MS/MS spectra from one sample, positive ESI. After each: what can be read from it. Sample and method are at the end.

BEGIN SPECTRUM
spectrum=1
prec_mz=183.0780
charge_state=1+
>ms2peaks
  81.0705 = 3
  95.0496 = 3
  95.0860 = 6
  98.9846 = 100 = H4O4P+ loss of C6H12
  109.0653 = 3
  109.1014 = 3
  113.9640 = 17
  119.0858 = 3
  123.0806 = 10
  127.0157 = 35 = C2H8O4P+ loss of C4H8
  131.9744 = 5
  137.0962 = 5
  141.9586 = 3
  155.0468 = 11 = C4H12O4P+ loss of C2H4
  159.9691 = 2
  165.0547 = 7
  165.0909 = 4
  183.0795 = 3 = C6H16O4P+ precursor
END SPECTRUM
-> Tentatively Triethyl phosphate, CCOP(=O)(OCC)OCC (C6H15O4P, [M+H]+). The call may need more than this one scan. RT = 322 s.
Chance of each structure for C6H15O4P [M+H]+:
- Triethyl phosphate, CCOP(=O)(OCC)OCC, p=0.68
- other, p=0.32

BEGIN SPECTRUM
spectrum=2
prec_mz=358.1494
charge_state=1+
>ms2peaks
  89.0603 = 36 = C4H9O2+
  103.0395 = 53 = C4H7O3+
  133.0860 = 29 = C6H13O3+
  231.1015 = 41 = C14H15O3+
  259.0967 = 46 = C15H15O4+ loss of CH9NO4
  277.1079 = 53 = C15H17O5+ loss of CH7NO3
  287.0919 = 31 = C16H15O5+ loss of H9NO3
  294.0974 = 27 = C14H16NO6+ loss of C2H8O2
  295.0816 = 22 = C14H15O7+ loss of C2H9NO
  295.1189 = 37 = C15H19O6+ loss of CH5NO2
  305.1025 = 80 = C16H17O6+ loss of 2 H2O + NH3
  312.1071 = 22
  322.0932 = 40
  323.0761 = 44
  323.1141 = 100
  340.1022 = 37
  340.1334 = 24
  341.1251 = 69
END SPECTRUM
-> Ion formula C16H24NO8+; adduct and structure open. RT = 138 s

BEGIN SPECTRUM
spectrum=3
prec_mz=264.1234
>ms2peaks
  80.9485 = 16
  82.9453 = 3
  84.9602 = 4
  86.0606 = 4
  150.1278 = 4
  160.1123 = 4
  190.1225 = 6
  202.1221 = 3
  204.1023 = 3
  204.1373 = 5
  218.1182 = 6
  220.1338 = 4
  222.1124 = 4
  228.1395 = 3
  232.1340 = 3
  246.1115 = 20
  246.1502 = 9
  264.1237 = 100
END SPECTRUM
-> Tentative composition C14H18NO4+. RT = 40 s

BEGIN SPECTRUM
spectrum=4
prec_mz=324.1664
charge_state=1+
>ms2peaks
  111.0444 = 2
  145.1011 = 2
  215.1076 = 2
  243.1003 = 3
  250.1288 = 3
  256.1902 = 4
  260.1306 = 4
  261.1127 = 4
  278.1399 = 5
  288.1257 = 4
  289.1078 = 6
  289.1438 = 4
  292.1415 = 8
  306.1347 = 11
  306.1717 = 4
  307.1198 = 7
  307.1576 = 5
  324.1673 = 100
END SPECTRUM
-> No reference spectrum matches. No formula scored well. Neutral losses: CH4O to 292.1415. By mass alone: 145.1011 C11H13+, 111.0444 C6H7O2+. RT = 267 s

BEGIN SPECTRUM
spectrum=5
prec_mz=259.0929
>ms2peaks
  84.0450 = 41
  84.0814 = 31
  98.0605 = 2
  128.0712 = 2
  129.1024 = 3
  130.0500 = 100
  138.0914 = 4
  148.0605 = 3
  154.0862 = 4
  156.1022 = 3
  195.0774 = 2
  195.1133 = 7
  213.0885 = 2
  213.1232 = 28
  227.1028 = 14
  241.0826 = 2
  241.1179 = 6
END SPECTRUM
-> Possibly a dimer of the ion at 130.0500. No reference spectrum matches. No formula scored well. Neutral losses: C5H7NO3 to 130.0500. By mass alone: 130.0500 C5H8NO3+. RT = 51 s

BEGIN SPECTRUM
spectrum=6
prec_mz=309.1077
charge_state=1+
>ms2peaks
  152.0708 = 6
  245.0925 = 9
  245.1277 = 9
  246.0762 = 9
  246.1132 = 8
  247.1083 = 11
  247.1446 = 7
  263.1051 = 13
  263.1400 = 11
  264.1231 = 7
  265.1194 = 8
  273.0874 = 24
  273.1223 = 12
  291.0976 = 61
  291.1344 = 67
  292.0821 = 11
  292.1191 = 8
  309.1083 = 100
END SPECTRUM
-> Likely formula C14H16N2O6 ([M+H]+, ion C14H17N2O6+). RT = 91 s

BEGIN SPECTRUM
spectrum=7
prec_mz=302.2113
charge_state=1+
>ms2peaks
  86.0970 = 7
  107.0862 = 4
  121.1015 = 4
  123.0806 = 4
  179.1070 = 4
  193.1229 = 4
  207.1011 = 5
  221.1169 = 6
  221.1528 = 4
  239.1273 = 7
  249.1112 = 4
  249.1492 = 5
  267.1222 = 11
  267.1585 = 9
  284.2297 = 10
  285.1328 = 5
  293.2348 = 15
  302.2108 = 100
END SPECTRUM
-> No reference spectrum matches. No formula scored well. By mass alone: 123.0806 C8H11O+, 121.1015 C9H13+, 86.0970 C5H12N+. RT = 359 s

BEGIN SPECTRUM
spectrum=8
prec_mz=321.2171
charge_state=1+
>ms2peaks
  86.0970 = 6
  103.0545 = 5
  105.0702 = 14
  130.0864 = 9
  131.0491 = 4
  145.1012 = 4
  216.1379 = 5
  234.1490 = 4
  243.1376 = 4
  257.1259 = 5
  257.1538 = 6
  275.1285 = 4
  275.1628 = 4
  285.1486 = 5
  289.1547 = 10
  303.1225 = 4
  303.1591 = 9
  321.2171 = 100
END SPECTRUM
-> Probably not a sample metabolite as such: calcium adduct ion, CaC12H33N4O3+. RT = 347 s

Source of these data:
Source given for the study: environmental samples
Acquired on: Q Exactive
Study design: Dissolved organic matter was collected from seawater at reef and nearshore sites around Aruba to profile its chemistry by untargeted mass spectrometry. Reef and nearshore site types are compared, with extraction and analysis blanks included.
Sample: setting: reef; extract: solid phase extraction (PPL), methanol elution; material: seawater dissolved organic matter; depth (m): 10; method: C18 reverse phase, Q Exactive
Dataset: DOM samples from Aruba 2019
